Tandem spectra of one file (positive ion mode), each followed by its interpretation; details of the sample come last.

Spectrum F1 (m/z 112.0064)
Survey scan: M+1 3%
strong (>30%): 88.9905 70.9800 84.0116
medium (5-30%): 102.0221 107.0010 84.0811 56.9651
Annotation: Probably not a sample metabolite as such: calcium adduct ion, CaC3H6NO+. (p = 0.65). Eluted at 0.8 min. Collision energy 40.

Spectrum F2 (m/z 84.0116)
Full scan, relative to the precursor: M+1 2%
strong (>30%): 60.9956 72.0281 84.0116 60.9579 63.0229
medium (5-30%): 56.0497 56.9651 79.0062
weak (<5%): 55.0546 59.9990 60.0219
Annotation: Unassigned. Eluted at 0.8 min. Collision energy 40.

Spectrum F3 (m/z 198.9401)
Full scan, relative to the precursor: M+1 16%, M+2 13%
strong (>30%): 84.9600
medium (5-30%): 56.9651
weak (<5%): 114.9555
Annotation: Reads as inorganic or metal-containing ion. (p = 0.80). Eluted at 0.8 min. Collision energy 40.

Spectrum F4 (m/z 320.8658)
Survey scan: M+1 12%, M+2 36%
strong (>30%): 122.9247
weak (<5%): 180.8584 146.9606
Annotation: Reads as inorganic or metal-containing ion. (p = 0.65). Eluted at 0.9 min. Collision energy 40.

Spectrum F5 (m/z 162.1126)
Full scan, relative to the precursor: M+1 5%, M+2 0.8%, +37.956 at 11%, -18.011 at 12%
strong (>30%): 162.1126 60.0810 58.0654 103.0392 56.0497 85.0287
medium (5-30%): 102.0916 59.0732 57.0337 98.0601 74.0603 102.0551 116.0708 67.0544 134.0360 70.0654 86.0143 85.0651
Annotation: The ion is C7H16NO3+. A better scan would help confirm this. (p = 0.95). Eluted at 0.9 min. Collision energy 40.
Fragment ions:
  162.1126 C7H16NO3+ precursor
  116.0708 C5H10NO2+ (loss of C2H6O)
  103.0392 C4H7O3+ (loss of C3H9N)
  102.0916 C5H12NO+ (loss of C2H4O2)
  102.0551 C4H8NO2+ (loss of C3H8O)
  98.0601 C5H8NO+ (loss of C2H8O2)
  85.0651 C5H9O+ (loss of C2H7NO2)
  85.0287 C4H5O2+ (loss of C3H11NO)
  74.0603 C3H8NO+ (loss of C4H8O2)
  70.0654 C4H8N+ (loss of C3H8O3)
  67.0544 C5H7+ (loss of C2H9NO3)
  60.0810 C3H10N+
  58.0654 C3H8N+
  57.0337 C3H5O+
  56.0497 C3H6N+

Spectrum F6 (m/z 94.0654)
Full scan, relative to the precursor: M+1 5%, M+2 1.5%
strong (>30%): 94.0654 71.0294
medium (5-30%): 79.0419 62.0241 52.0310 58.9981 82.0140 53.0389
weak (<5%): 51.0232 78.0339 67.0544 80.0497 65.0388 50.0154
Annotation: C6H8N+; most likely C6H7N as [M+H]+. No structure assigned. Eluted at 0.9 min. Collision energy 40.

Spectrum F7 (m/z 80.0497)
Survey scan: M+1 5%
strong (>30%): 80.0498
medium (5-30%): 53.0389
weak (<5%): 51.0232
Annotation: The ion is C5H6N+. (p = 1.00). Eluted at 1.1 min. Collision energy 40.
Fragment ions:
  80.0498 C5H6N+ precursor
  53.0389 C4H5+ (loss of HCN)
  51.0232 C4H3+ (loss of CH3N)

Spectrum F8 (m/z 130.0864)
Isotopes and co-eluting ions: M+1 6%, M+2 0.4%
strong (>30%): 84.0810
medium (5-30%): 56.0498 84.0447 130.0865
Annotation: Tentatively Pipecolic acid, O=C(O)C1CCCCN1 (C6H11NO2, [M+H]+). Class: Carboxylic acids and derivatives. (p = 0.68). Eluted at 1.1 min. Collision energy 40.
Fragment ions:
  130.0865 C6H12NO2+ precursor
  84.0810 C5H10N+ (loss of CH2O2)
  84.0447 C4H6NO+ (loss of C2H6O)
  56.0498 C3H6N+ (loss of C3H6O2)
Ranked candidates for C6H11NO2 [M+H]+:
  0.68 Pipecolic acid, O=C(O)C1CCCCN1
  0.32 not listed

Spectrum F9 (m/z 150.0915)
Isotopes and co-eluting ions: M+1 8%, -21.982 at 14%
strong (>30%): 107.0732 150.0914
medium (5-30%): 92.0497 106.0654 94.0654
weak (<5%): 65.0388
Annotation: Best ion formula, uncertain: C9H12NO+. The call may need more than this one scan. (p = 0.76). Eluted at 1.2 min. Collision energy 40.
Fragment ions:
  150.0914 C9H12NO+ precursor
  107.0732 C7H9N+•
  106.0654 C7H8N+ (loss of C2H4O)
  94.0654 C6H8N+ (loss of C3H4O)
  92.0497 C6H6N+ (loss of C3H6O)
  65.0388 C5H5+ (loss of C4H7NO)

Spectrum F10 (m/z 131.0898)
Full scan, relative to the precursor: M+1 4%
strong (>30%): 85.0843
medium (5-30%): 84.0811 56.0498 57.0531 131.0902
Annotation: The ion is C6H12NO2+. What was isolated is the M+1 isotope of that ion. Eluted at 1.2 min. Collision energy 40.

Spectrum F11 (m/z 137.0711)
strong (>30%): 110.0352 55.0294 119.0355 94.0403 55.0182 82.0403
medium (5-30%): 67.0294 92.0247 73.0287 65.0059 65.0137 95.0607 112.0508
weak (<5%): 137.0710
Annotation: The ion is C7H9N2O+. Another ion of the same compound would help confirm this. The spectrum may be mixed. Eluted at 1.2 min. Collision energy 40.

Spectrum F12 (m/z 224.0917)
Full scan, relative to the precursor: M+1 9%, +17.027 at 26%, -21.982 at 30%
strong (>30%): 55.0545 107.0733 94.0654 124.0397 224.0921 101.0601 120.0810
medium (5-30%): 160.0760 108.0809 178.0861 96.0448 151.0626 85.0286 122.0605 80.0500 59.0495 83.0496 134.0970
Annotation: Best ion formula, uncertain: C11H14NO4+. (p = 0.56). Eluted at 1.3 min. Collision energy 40.
Fragment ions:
  224.0921 C11H14NO4+ precursor
  178.0861 C10H12NO2+ (loss of CH2O2)
  160.0760 C10H10NO+ (loss of CH2O2 + H2O)
  151.0626 C8H9NO2+•
  134.0970 C9H12N+ (loss of C2H2O4)
  124.0397 C6H6NO2+
  122.0605 C7H8NO+
  120.0810 C8H10N+
  108.0809 C7H10N+
  107.0733 C7H9N+•
  101.0601 C5H9O2+
  96.0448 C5H6NO+
  94.0654 C6H8N+
  85.0286 C4H5O2+
  83.0496 C5H7O+
  80.0500 C5H6N+
  59.0495 C3H7O+
  55.0545 C4H7+

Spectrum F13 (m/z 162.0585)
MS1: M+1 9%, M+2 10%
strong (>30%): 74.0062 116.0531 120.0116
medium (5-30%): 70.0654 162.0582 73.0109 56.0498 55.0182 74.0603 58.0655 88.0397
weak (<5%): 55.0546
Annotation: Tentatively S-allyl-L-cysteine, C=CCSCC(N)C(=O)O (C6H11NO2S, [M+H]+). Class: Carboxylic acids and derivatives. (p = 0.55). Eluted at 1.3 min. Collision energy 40.
Fragment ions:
  162.0582 C6H12NO2S+ precursor
  120.0116 C3H6NO2S+ (loss of C3H6)
  116.0531 C5H10NS+ (loss of CH2O2)
  88.0397 C3H6NO2+ (loss of C3H6S)
  74.0603 C3H8NO+ (loss of C3H4OS)
  74.0062 C2H4NS+ (loss of C4H8O2)
  73.0109 C3H5S+ (loss of C3H7NO2)
  70.0654 C4H8N+ (loss of C2H4O2S)
  58.0655 C3H8N+
  56.0498 C3H6N+
  55.0546 C4H7+
  55.0182 C3H3O+
Ranked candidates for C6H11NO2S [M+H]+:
  0.55 S-allyl-L-cysteine, C=CCSCC(N)C(=O)O
  0.05 6-methylthiomorpholine-3-carboxylic acid, CC1CNC(C(=O)O)CS1
  0.03 5-methylthiomorpholine-3-carboxylic acid, CC1CSCC(C(=O)O)N1
  0.37 not listed

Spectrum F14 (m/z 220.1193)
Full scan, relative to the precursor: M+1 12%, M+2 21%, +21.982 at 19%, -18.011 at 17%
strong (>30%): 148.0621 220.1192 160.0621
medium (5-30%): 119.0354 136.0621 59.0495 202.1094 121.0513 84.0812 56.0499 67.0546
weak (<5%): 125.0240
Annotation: Tentatively Zeatin, CC(=CCNc1nc[nH]c2ncnc1-2)CO (C10H13N5O, [M+H]+). Class: Imidazopyrimidines. (p = 0.55). Eluted at 1.4 min. Collision energy 40.
Fragment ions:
  220.1192 C10H14N5O+ precursor
  202.1094 C10H12N5+ (loss of H2O)
  160.0621 C7H6N5+ (loss of C3H8O)
  148.0621 C6H6N5+ (loss of C4H8O)
  136.0621 C5H6N5+ (loss of C5H8O)
  121.0513 C5H5N4+ (loss of C5H9NO)
  119.0354 C5H3N4+
  84.0812 C5H10N+
  67.0546 C5H7+
  59.0495 C3H7O+
  56.0499 C3H6N+
Ranked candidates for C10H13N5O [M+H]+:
  0.55 Zeatin, CC(=CCNc1nc[nH]c2ncnc1-2)CO
  0.09 3-ethyl-1-(7H-purin-6-yl)azetidin-3-ol, CCC1(O)CN(c2ncnc3nc[nH]c23)C1
  0.36 not listed

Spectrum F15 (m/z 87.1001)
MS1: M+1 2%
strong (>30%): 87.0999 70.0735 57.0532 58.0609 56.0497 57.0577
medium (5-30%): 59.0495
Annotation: The ion is C5H12N+. What was isolated is the M+1 isotope of that ion. Eluted at 1.6 min. Collision energy 40.

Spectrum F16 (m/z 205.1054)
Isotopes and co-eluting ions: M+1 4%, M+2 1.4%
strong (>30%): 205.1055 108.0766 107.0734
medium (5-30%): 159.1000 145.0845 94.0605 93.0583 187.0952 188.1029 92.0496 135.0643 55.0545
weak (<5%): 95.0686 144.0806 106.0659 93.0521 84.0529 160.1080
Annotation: The ion is C12H14NO2+. What was isolated is the M+1 isotope of that ion. Eluted at 1.8 min. Collision energy 40.

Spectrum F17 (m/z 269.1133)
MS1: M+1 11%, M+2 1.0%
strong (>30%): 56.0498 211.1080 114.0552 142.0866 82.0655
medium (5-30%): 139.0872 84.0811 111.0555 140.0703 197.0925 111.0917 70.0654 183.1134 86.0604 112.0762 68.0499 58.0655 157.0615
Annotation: Precursor loses C3H2O3 to 183.1134, C5H7NO3 to 140.0703. Formula candidates: C12H17N2O5+ (score 0.79, explains 96%). Top candidate: [M+H]+ of C12H16N2O5. Assuming C12H17N2O5+: assigned ions: 211.1080 C10H15N2O3+, 197.0925 C9H13N2O3+, 183.1134 C9H15N2O2+, 157.0615 C6H9N2O3+, 142.0866 C7H12NO2+, 140.0703 C7H10NO2+, 139.0872 C7H11N2O+, 114.0552 C5H8NO2+, 112.0762 C6H10NO+, 111.0917 C6H11N2+, 111.0555 C5H7N2O+, 86.0604 C4H8NO+, 84.0811 C5H10N+, 82.0655 C5H8N+, 70.0654 C4H8N+, 68.0499 C4H6N+, 58.0655 C3H8N+, 56.0498 C3H6N+. Eluted at 1.9 min. Collision energy 40.

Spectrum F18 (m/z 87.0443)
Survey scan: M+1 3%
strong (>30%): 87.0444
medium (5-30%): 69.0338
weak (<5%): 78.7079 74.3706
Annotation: The ion is C4H7O2+. May be an in-source fragment. Eluted at 2.0 min. Collision energy 40.

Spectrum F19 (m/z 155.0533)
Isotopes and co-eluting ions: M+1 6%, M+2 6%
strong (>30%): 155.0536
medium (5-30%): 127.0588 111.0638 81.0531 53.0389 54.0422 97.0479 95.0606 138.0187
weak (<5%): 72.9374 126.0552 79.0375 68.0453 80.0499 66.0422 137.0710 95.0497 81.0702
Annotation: The ion is C7H8NO3+. What was isolated is the M+1 isotope of that ion. Eluted at 2.3 min. Collision energy 40.

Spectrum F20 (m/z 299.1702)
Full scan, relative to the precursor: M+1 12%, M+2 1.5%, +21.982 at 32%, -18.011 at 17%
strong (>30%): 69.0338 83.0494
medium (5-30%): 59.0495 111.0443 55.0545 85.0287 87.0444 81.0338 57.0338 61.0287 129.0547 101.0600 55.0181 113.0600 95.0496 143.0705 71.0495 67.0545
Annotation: Best ion formula, uncertain: C12H27O8+. (p = 0.78). Eluted at 2.3 min. Collision energy 40.
Fragment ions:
  143.0705 C7H11O3+
  129.0547 C6H9O3+
  113.0600 C6H9O2+
  111.0443 C6H7O2+
  101.0600 C5H9O2+
  95.0496 C6H7O+
  87.0444 C4H7O2+
  85.0287 C4H5O2+
  83.0494 C5H7O+
  81.0338 C5H5O+
  71.0495 C4H7O+
  69.0338 C4H5O+
  67.0545 C5H7+
  61.0287 C2H5O2+
  59.0495 C3H7O+
  57.0338 C3H5O+
  55.0545 C4H7+
  55.0181 C3H3O+

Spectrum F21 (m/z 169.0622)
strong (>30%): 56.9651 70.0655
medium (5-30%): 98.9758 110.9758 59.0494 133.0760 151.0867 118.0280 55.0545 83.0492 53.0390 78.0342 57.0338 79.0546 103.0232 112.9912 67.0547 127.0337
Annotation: Reads as multiply charged ion. Another ion of the same compound would help confirm this. (p = 0.90). Eluted at 2.3 min. Collision energy 40.

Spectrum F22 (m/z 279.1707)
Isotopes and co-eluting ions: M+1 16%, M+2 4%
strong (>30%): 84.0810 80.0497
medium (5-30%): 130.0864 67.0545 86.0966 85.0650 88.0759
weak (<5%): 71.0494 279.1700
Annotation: C15H23N2O3+; most likely C15H23N2O3 as [M]+. No structure assigned. Class: Carboxylic acids and derivatives. (p = 0.79). Eluted at 2.4 min. Collision energy 40.
Fragment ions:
  279.1700 C15H23N2O3+ precursor
  130.0864 C6H12NO2+
  88.0759 C4H10NO+
  86.0966 C5H12N+
  85.0650 C5H9O+
  84.0810 C5H10N+
  80.0497 C5H6N+
  71.0494 C4H7O+
  67.0545 C5H7+
Ranked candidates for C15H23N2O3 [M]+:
  0.21 CCCC(=O)NC(CCCC[n+]1ccccc1)C(=O)O (in silico)
  0.79 not listed

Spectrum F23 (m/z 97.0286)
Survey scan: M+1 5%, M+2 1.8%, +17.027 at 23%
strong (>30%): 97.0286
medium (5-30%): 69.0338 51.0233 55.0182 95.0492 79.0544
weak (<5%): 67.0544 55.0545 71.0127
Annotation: C5H5O2+; most likely C5H4O2 as [M+H]+. No structure assigned. (p = 0.80). Eluted at 2.5 min. Collision energy 40.
Fragment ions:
  97.0286 C5H5O2+ precursor
  71.0127 C3H3O2+ (loss of C2H2)
  69.0338 C4H5O+ (loss of CO)
  55.0182 C3H3O+ (loss of C2H2O)
  51.0233 C4H3+ (loss of CH2O2)
Ranked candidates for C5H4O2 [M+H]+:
  0.26 4-Pyrone, O=c1ccocc1
  0.05 2,5-dioxabicyclo[4.1.0]hepta-1(6),3-diene, C1=COC2=C(C2)O1
  0.69 not listed

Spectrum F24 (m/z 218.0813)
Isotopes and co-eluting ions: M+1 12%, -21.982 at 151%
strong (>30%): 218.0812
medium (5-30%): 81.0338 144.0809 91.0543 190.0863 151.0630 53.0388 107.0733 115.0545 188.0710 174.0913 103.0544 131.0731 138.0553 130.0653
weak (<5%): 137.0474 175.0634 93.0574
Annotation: Best ion formula, uncertain: C12H12NO3+. (p = 0.82). Eluted at 2.6 min. Collision energy 40.
Fragment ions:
  218.0812 C12H12NO3+ precursor
  190.0863 C11H12NO2+ (loss of CO)
  188.0710 C11H10NO2+ (loss of CH2O)
  175.0634 C10H9NO2+•
  174.0913 C11H12NO+ (loss of CO2)
  151.0630 C8H9NO2+•
  144.0809 C10H10N+ (loss of C2H2O3)
  138.0553 C7H8NO2+ (loss of C5H4O)
  137.0474 C7H7NO2+•
  131.0731 C9H9N+•
  130.0653 C9H8N+ (loss of C3H4O3)
  115.0545 C9H7+
  107.0733 C7H9N+•
  103.0544 C8H7+
  91.0543 C7H7+
  81.0338 C5H5O+
  53.0388 C4H5+
Ranked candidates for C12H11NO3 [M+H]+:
  0.10 Cc1ccc(C(=O)OCc2ccco2)cn1 (in silico)
  0.03 Cc1ncc(Cc2ccco2)cc1C(=O)O (in silico)
  0.87 not listed

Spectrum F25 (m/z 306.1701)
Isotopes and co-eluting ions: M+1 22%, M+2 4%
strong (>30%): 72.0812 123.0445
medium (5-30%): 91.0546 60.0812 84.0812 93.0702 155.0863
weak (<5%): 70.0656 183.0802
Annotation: Best ion formula, uncertain: C17H24NO4+. (p = 0.68). Eluted at 2.9 min. Collision energy 40.
Fragment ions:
  155.0863 C12H11+
  123.0445 C7H7O2+
  93.0702 C7H9+
  91.0546 C7H7+
  84.0812 C5H10N+
  72.0812 C4H10N+
  70.0656 C4H8N+
  60.0812 C3H10N+

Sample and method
Organism: Homo sapiens
Mass spectrometer: Thermo Fusion Tribrid Orbitrap
Study design: Untargeted metabolomics of human feces was used to find candidate activators of the aryl hydrocarbon receptor produced by gut microbiota. Feces came from people at risk for cardiovascular disease in a crossover feeding trial with defined diets.
Material: feces
Extract: 80% methanol with 0.1% formic acid
Sample: chromatography: Reversed phase; BEH C18 column (2.1 × 100 mm, 1.7 µm particle size; ); treatment: defined diet
Data set: Global profiling for human feces
